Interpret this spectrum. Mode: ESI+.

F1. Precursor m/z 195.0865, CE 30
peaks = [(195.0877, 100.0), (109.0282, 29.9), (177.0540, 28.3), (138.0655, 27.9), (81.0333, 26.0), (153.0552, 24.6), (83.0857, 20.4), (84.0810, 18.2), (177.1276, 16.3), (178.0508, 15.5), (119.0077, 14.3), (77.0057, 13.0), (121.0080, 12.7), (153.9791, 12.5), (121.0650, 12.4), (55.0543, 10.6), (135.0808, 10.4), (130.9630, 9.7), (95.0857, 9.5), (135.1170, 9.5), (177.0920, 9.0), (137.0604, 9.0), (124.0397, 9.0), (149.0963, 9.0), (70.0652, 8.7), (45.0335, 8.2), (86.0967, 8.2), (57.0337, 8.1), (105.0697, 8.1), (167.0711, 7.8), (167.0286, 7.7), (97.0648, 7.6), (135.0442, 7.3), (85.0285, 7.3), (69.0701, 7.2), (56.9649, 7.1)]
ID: Small ions: 138.0655 C6H8N3O+, 124.0397 C6H6NO2+, 84.0810 C5H10N+, 70.0652 C4H8N+, 57.0337 C3H5O+, 55.0543 C4H7+, 45.0335 C2H5O+. Formula: undetermined. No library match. Eluted at 1.5 min.

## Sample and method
Source: Medicago sativa (alfalfa silage)
Acquired on: Thermo Orbitrap Exploris 120
Treatment: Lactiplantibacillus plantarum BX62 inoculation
Method: positive mode
Material: alfalfa silage
Run details: sample source: BX62 Silage; chromatography: Reversed phase; Phenomenex Kinetex HILIC (50 x 2.1 mm, 2.6 μm); factor: BX62 inoculation
Project: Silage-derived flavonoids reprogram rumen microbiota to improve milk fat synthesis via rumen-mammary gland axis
